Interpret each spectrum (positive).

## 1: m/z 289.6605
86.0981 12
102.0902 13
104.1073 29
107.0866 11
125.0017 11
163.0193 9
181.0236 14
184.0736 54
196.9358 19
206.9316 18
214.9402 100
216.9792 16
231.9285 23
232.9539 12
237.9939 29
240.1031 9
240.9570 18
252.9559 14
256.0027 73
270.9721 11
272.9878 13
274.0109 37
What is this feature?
No confident match or formula. Elutes at 6.7 min.

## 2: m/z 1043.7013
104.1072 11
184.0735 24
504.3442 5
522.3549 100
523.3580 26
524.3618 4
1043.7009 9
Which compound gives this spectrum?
Composition C52H105N2O14P2+; not identified further. Much of the strong signal is not assigned to this ion. Elutes at 6.7 min.

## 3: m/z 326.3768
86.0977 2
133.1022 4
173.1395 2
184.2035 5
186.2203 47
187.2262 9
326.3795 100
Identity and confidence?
Composition C22H48N+; not identified further. This scan alone may not settle the call. Elutes at 7.2 min.

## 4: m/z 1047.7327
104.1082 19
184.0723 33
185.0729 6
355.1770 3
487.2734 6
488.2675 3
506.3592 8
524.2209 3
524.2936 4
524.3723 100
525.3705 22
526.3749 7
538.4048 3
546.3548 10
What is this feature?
Composition C52H109N2O14P2+; not identified further. Much of the strong signal is not assigned to this ion. Elutes at 7.3 min.

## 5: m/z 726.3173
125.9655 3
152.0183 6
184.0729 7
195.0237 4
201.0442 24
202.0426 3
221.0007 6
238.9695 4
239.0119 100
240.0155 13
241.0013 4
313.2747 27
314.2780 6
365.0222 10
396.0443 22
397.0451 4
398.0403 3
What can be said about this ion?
Unassigned. Elutes at 7.4 min.

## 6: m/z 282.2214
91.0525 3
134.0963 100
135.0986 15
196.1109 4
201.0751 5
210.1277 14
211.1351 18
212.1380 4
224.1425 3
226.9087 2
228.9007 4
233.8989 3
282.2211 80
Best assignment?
[M+H]+ of C20H27N; best candidate, uncertain: N-phenyl-4-(2,4,4-trimethylpentan-2-yl)aniline, CC(C)(C)CC(C)(C)c1ccc(Nc2ccccc2)cc1. Likely class: Benzene and substituted derivatives. Elutes at 8.1 min.
Candidates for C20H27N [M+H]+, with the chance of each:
N-phenyl-4-(2,4,4-trimethylpentan-2-yl)aniline, CC(C)(C)CC(C)(C)c1ccc(Nc2ccccc2)cc1: 0.56
DBDPA, CC(C)(C)c1ccc(Nc2ccc(C(C)(C)C)cc2)cc1: 0.10
4-(2-methylheptan-2-yl)-N-phenylaniline, CCCCCC(C)(C)c1ccc(Nc2ccccc2)cc1: 0.06
none of these: 0.28
Peak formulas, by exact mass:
282.2211: C20H28N+ (precursor)
210.1277: C15H16N+ (C5H12 lost)
134.0963: C9H12N+

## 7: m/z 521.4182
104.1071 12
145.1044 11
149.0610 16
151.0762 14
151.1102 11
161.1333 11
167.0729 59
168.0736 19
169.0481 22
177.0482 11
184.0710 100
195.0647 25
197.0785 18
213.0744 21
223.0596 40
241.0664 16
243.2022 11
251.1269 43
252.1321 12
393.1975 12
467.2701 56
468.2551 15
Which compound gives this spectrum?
Low-mass fragments fit 161.1333 C12H17+, 104.1071 C5H14NO+. Elutes at 8.3 min.

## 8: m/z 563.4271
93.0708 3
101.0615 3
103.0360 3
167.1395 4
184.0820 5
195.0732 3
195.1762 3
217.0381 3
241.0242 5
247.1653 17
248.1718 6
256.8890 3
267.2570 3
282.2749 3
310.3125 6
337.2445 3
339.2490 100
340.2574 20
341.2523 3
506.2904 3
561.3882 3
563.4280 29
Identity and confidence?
C32H60NaO6+; most likely C32H60O6 as [M+Na]+. No structure assigned. This scan alone may not settle the call. Elutes at 8.4 min.
Peak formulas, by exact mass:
563.4280: C32H60NaO6+ (precursor)
339.2490: C18H36NaO4+
247.1653: C14H24NaO2+

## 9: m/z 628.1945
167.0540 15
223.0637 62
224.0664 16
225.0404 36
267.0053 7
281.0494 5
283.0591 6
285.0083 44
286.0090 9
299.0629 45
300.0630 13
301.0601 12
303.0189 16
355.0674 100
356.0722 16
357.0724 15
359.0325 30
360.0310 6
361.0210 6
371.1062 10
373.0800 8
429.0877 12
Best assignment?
Likely siloxane background ion. Elutes at 8.8 min.

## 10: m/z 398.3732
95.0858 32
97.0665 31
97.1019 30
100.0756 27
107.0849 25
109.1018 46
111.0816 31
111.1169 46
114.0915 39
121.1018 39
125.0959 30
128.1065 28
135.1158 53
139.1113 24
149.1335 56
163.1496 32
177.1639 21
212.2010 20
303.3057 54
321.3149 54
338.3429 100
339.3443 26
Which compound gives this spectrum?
Low-mass fragments fit 163.1496 C12H19+, 149.1335 C11H17+, 121.1018 C9H13+, 111.1169 C8H15+, 111.0816 C7H11O+, 109.1018 C8H13+, 97.1019 C7H13+, 95.0858 C7H11+. Tentative formulas, best first: C23H48N3O2+ 0.30. Elutes at 9.1 min.

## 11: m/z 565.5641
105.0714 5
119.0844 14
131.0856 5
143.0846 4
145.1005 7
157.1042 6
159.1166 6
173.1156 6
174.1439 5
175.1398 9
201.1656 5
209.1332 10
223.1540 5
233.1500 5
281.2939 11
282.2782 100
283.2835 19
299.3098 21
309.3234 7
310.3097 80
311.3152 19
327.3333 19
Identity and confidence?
Tentatively N-[2-(hexadecanoylamino)ethyl]octadecanamide, CCCCCCCCCCCCCCCCCC(=O)NCCNC(=O)CCCCCCCCCCCCCCC or a related isomer (C36H72N2O2, [M+H]+). This scan alone may not settle the call. Elutes at 9.2 min.
Candidates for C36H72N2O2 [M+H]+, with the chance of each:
N-[2-(hexadecanoylamino)ethyl]octadecanamide, CCCCCCCCCCCCCCCCCC(=O)NCCNC(=O)CCCCCCCCCCCCCCC: 0.61
none of these: 0.39
Peak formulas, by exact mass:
310.3097: C20H40NO+
282.2782: C18H36NO+
281.2939: C18H37N2+
201.1656: C15H21+
159.1166: C12H15+
145.1005: C11H13+
143.0846: C11H11+
131.0856: C10H11+
119.0844: C9H11+

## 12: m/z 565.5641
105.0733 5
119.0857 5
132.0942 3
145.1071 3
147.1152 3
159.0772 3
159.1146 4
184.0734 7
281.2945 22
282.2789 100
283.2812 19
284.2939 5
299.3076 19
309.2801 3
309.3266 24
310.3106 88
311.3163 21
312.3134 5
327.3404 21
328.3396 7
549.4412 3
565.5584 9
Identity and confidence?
Likely N-[2-(hexadecanoylamino)ethyl]octadecanamide, CCCCCCCCCCCCCCCCCC(=O)NCCNC(=O)CCCCCCCCCCCCCCC or a close isomer (C36H72N2O2, [M+H]+). Elutes at 9.3 min.
Candidates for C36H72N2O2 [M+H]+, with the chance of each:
N-[2-(hexadecanoylamino)ethyl]octadecanamide, CCCCCCCCCCCCCCCCCC(=O)NCCNC(=O)CCCCCCCCCCCCCCC: 0.72
none of these: 0.28
Peak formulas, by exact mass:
310.3106: C20H40NO+
309.3266: C20H41N2+
299.3076: C18H39N2O+
284.2939: C18H38NO+
282.2789: C18H36NO+
281.2945: C18H37N2+
119.0857: C9H11+

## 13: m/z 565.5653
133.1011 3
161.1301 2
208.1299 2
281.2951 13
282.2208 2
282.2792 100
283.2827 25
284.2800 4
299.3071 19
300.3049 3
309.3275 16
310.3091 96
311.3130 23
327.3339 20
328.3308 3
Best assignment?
Likely N-[2-(hexadecanoylamino)ethyl]octadecanamide, CCCCCCCCCCCCCCCCCC(=O)NCCNC(=O)CCCCCCCCCCCCCCC or a close isomer (C36H72N2O2, [M+H]+). Elutes at 9.3 min.
Candidates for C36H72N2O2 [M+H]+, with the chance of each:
N-[2-(hexadecanoylamino)ethyl]octadecanamide, CCCCCCCCCCCCCCCCCC(=O)NCCNC(=O)CCCCCCCCCCCCCCC: 0.73
none of these: 0.27
Peak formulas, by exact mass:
310.3091: C20H40NO+
309.3275: C20H41N2+
299.3071: C18H39N2O+
282.2792: C18H36NO+
281.2951: C18H37N2+

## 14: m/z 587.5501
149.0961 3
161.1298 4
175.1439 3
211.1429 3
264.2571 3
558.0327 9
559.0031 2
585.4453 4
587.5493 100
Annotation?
Composition C36H72N2NaO2+; not identified further. Another ion of the same compound would help confirm this. Elutes at 9.4 min.
Peak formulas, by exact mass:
587.5493: C36H72N2NaO2+ (precursor)
175.1439: C8H19N2O2+
149.0961: C10H13O+

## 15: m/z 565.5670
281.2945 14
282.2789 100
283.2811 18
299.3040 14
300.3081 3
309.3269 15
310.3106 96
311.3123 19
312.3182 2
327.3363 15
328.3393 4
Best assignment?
Likely N-[2-(hexadecanoylamino)ethyl]octadecanamide, CCCCCCCCCCCCCCCCCC(=O)NCCNC(=O)CCCCCCCCCCCCCCC or a close isomer (C36H72N2O2, [M+H]+). Elutes at 9.4 min.
Candidates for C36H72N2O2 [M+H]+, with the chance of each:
N-[2-(hexadecanoylamino)ethyl]octadecanamide, CCCCCCCCCCCCCCCCCC(=O)NCCNC(=O)CCCCCCCCCCCCCCC: 0.73
none of these: 0.27
Peak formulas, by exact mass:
327.3363: C20H43N2O+
310.3106: C20H40NO+
309.3269: C20H41N2+
299.3040: C18H39N2O+
282.2789: C18H36NO+
281.2945: C18H37N2+

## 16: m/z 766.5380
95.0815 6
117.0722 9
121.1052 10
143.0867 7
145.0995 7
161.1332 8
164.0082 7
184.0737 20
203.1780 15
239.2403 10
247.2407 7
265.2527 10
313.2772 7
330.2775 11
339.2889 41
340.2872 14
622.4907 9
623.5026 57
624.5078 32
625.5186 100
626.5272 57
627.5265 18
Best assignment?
Composition C43H77NO8P+; not identified further. Elutes at 9.4 min.
Peak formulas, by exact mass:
626.5272: C37H73NO4P+
340.2872: C20H38NO3+
339.2889: C21H39O3+
265.2527: C18H33O+
247.2407: C18H31+
184.0737: C5H15NO4P+
161.1332: C12H17+
143.0867: C11H11+

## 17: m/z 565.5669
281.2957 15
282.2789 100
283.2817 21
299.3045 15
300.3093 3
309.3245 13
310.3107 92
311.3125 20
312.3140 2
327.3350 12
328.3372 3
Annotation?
Likely N-[2-(hexadecanoylamino)ethyl]octadecanamide, CCCCCCCCCCCCCCCCCC(=O)NCCNC(=O)CCCCCCCCCCCCCCC or a close isomer (C36H72N2O2, [M+H]+). Elutes at 9.4 min.
Candidates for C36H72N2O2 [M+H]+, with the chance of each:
N-[2-(hexadecanoylamino)ethyl]octadecanamide, CCCCCCCCCCCCCCCCCC(=O)NCCNC(=O)CCCCCCCCCCCCCCC: 0.73
none of these: 0.27
Peak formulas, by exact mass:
327.3350: C20H43N2O+
310.3107: C20H40NO+
309.3245: C20H41N2+
299.3045: C18H39N2O+
282.2789: C18H36NO+
281.2957: C18H37N2+

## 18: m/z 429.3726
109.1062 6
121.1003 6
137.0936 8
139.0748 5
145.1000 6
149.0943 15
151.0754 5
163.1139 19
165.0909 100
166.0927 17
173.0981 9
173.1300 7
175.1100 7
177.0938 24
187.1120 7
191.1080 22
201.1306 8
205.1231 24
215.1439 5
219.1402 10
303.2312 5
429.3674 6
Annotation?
Composition C29H49O2+; not identified further. This scan alone may not settle the call. Elutes at 9.7 min.
Peak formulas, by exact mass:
303.2312: C20H31O2+
215.1439: C15H19O+
205.1231: C13H17O2+
191.1080: C12H15O2+
187.1120: C13H15O+
165.0909: C10H13O2+
151.0754: C9H11O2+
139.0748: C8H11O2+
121.1003: C9H13+

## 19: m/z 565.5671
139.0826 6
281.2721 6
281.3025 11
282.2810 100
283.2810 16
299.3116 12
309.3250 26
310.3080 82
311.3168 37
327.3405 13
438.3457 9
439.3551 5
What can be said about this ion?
Likely N-[2-(hexadecanoylamino)ethyl]octadecanamide, CCCCCCCCCCCCCCCCCC(=O)NCCNC(=O)CCCCCCCCCCCCCCC or a close isomer (C36H72N2O2, [M+H]+). This scan alone may not settle the call. Elutes at 10.0 min.
Candidates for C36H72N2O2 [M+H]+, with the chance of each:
N-[2-(hexadecanoylamino)ethyl]octadecanamide, CCCCCCCCCCCCCCCCCC(=O)NCCNC(=O)CCCCCCCCCCCCCCC: 0.74
none of these: 0.26
Peak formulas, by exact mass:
309.3250: C20H41N2+
282.2810: C18H36NO+

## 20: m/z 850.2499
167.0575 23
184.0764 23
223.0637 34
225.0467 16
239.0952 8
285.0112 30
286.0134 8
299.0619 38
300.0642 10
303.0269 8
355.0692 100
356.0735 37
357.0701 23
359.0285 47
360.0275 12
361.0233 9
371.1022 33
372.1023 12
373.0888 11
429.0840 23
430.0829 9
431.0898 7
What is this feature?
Likely siloxane background ion. Elutes at 10.1 min.

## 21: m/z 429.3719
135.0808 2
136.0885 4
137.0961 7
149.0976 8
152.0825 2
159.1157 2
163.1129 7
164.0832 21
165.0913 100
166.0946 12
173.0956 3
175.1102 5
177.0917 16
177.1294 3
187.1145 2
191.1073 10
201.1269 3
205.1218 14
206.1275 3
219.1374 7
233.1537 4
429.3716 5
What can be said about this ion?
C29H49O2+; most likely C29H48O2 as [M+H]+. No structure assigned. Likely class: Prenol lipids. Elutes at 10.2 min.
Candidates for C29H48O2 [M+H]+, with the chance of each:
C=C(C)CCCC(C)CCCC(C)CCCC1(C)CCc2c(C)c(O)c(C)c(C)c2O1: 0.30
C=C(C)C(CCC(C)CCCC(C)C)CCC1(C)CCc2c(C)c(O)c(C)c(C)c2O1: 0.03
none of these: 0.67
Peak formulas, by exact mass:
429.3716: C29H49O2+ (precursor)
219.1374: C14H19O2+
205.1218: C13H17O2+
191.1073: C12H15O2+
177.0917: C11H13O2+
165.0913: C10H13O2+
163.1129: C11H15O+
137.0961: C9H13O+

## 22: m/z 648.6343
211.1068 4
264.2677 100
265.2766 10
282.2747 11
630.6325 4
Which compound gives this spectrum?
A weak lead: Cer 42:2;O2, C42H81NO3, [M+H]+. Elutes at 10.5 min.
Peak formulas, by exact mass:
264.2677: C18H34N+

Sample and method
Sample origin: Homo sapiens
Mass spectrometer: maXis
Study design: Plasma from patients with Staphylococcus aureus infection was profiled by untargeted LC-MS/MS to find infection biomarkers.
Material: plasma
Title: S aureus infection biomarkers
